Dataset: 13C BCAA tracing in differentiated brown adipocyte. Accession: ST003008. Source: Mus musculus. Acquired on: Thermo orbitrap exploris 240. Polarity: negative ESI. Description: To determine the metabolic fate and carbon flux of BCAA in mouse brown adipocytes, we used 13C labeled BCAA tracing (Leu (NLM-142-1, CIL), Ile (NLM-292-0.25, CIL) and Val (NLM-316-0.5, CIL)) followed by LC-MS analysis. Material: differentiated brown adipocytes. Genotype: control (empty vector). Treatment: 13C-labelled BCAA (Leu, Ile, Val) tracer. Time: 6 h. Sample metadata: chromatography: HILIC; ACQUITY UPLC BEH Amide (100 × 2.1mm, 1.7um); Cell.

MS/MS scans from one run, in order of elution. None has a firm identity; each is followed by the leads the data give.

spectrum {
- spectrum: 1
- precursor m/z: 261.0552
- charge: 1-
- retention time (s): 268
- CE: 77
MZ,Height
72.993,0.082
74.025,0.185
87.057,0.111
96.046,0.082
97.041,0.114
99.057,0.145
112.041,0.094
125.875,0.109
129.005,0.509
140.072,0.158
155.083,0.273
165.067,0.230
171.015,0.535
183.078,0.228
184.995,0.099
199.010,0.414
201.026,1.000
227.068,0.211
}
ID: Likely formula C9H14N2O5S ([M-H]-, ion C9H13N2O5S-). Much of the strong signal is not assigned to this ion.

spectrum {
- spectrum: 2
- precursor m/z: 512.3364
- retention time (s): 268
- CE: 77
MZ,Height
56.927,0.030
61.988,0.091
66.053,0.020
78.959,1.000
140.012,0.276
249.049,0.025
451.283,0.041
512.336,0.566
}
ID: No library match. Formula candidates: C24H51NO8P-, score 0.66. If C24H51NO8P-: main product ions: 451.283 C22H44O7P-, 140.012 C2H7NO4P-, 78.959 O3P-.

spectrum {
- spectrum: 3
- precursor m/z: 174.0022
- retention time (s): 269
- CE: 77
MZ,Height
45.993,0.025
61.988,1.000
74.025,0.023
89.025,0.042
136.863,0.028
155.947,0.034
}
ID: Likely inorganic or metal-containing ion.

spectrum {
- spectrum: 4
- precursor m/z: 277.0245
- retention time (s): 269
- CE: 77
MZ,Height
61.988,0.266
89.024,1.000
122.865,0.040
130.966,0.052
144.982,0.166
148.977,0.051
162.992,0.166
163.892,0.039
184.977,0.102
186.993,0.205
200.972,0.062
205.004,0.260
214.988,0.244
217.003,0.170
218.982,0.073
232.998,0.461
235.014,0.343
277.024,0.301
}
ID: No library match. No formula scored well. Precursor loses C2H2O to 235.014, C2H4O2 to 217.003, C5H8O4 to 144.982. Low-mass fragments fit 89.024 C3H5O3-. Often a marker: 89.024 (lactate); isomers are possible.

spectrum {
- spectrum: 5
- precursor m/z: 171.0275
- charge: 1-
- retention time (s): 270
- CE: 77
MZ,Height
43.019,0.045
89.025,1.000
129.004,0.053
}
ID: Likely formula C4H8O3 ([M-H+HCOONa]-, ion C5H8NaO5-). This ion alone may not settle the call.
Assigned peaks: 43.019 C2H3O- | 89.025 C3H5O3- (C2H3NaO2 lost)

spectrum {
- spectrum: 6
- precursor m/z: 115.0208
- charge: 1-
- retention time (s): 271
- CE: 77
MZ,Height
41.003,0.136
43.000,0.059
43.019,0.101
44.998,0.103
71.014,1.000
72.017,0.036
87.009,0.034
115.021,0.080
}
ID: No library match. No formula scored well. Low-mass fragments fit 43.019 C2H3O-, 41.003 C2HO-. The spectrum may be mixed.

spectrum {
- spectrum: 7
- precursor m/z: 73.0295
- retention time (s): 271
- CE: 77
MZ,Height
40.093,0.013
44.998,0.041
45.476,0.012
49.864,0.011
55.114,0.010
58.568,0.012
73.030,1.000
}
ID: Ion formula C3H5O2-; adduct and structure open. A better scan would help confirm this.

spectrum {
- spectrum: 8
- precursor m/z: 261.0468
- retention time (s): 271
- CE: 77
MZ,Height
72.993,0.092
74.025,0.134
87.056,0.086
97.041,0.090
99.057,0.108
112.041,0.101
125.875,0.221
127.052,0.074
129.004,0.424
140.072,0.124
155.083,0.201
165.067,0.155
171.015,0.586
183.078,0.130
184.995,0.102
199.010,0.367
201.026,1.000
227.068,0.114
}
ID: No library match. No formula scored well. Precursor loses C2H4O2 to 201.026, C5H8O4 to 129.004. Low-mass fragments fit 74.025 C2H4NO2-. The spectrum may be mixed.

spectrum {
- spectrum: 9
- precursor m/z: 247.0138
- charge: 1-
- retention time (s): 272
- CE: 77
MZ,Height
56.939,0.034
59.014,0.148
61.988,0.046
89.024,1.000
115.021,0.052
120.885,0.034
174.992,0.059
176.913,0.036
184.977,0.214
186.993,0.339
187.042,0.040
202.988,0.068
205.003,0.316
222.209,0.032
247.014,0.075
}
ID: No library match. Formula candidates: C5H13O7P2-, score 0.60. If C5H13O7P2-: peaks explained: 205.003 C3H11O6P2-, 202.988 C3H9O6P2-, 186.993 C3H9O5P2-, 184.977 C3H7O5P2-, 174.992 C2H9O5P2-, 89.024 C3H5O3-, 59.014 C2H3O2-. Precursor loses C2H2O to 205.003, C2H4O2 to 186.993.

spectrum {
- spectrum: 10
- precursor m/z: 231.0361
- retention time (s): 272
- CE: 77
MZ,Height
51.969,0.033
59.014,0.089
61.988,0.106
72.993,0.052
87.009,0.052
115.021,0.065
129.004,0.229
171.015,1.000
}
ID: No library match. No formula scored well. Precursor loses C2H4O2 to 171.015.

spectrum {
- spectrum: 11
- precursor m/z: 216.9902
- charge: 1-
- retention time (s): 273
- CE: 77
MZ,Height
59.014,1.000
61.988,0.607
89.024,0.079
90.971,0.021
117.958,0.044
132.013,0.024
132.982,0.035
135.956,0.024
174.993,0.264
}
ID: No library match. No formula scored well. Low-mass fragments fit 89.024 C3H5O3-, 59.014 C2H3O2-. The spectrum may be mixed.

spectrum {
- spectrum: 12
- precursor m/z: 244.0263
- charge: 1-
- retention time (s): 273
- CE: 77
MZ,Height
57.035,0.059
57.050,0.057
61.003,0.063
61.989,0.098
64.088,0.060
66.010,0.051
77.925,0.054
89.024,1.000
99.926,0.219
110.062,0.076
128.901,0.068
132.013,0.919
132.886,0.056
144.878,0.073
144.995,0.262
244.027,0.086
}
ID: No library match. No formula scored well. Low-mass fragments fit 89.024 C3H5O3-. Often a marker: 89.024 (lactate); isomers are possible.

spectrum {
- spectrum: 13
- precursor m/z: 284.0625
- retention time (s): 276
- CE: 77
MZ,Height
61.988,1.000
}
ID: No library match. Formula candidates: C8H14NO10-, score 0.88.

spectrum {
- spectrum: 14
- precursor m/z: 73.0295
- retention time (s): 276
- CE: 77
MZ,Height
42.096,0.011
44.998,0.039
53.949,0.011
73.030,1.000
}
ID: Ion formula C3H5O2-; adduct and structure open. A better scan would help confirm this.
Candidates for C3H6O2 [M-H]-, with the chance of each: propionate, CCC(=O)O (26%) | none of these (74%)
Assigned peaks: 44.998 CHO2- (C2H4 lost) | 73.030 precursor

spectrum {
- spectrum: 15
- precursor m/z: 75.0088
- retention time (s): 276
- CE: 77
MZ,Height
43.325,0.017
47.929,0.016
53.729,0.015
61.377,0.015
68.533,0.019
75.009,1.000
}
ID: Ion formula C2H3O3-; adduct and structure open. A better scan would help confirm this.
